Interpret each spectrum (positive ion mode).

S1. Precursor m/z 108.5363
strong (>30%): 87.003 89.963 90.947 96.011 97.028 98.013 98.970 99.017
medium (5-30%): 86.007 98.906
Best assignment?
Reads as inorganic or metal-containing ion. A better scan would help confirm this. (p = 0.74). tR 10.0 min.

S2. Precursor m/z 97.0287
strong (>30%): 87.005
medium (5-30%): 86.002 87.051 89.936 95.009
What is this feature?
Ion formula probably C5H5O2+. A better scan would help confirm this. Some main peaks are unassigned, so the spectrum may be mixed. tR 10.0 min.

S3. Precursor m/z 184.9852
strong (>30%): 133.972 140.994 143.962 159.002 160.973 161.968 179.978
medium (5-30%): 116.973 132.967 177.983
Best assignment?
Reads as inorganic or metal-containing ion. A better scan would help confirm this. (p = 0.78). tR 10.0 min.

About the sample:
Species: Homo sapiens
Mass spectrometer: maXis
Method: C18 reverse phase, ESI positive, maXis
Extract: ethanol-water 1:1
Material: facial skin swab
Clinical group: healthy
Project: Shiseido skin samples
Accession: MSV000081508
